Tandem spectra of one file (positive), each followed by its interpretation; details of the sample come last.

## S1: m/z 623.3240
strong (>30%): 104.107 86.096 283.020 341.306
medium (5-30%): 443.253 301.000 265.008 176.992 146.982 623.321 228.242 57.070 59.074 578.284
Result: Low-mass fragments fit 104.107 C5H14NO+, 86.096 C5H12N+, 57.070 C4H9+. Often a marker: 104.107 (choline), 86.096 (leucine or isoleucine immonium); isomers are possible. Formula: undetermined. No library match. tR 7.0 min.

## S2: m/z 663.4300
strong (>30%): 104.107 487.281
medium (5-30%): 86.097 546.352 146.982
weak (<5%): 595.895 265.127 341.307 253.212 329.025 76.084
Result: Low-mass fragments fit 104.107 C5H14NO+, 86.097 C5H12N+. Often a marker: 104.107 (choline), 86.097 (leucine or isoleucine immonium); isomers are possible. Formula: undetermined. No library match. tR 7.0 min.

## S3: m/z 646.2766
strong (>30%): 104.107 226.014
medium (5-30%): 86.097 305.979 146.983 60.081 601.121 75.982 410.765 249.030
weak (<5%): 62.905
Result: Low-mass fragments fit 104.107 C5H14NO+, 86.097 C5H12N+, 60.081 C3H10N+. Often a marker: 104.107 (choline), 86.097 (leucine or isoleucine immonium); isomers are possible. Formula: undetermined. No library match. tR 7.0 min.

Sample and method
Source: Mus musculus
Mass spectrometer: Q Exactive
Preparation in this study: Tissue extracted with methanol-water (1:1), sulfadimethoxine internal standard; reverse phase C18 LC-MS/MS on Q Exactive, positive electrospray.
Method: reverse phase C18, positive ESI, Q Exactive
Extract: methanol-water (1:1)
Material: duodenum
Study: ABX 3D Mouse Plates 1-16
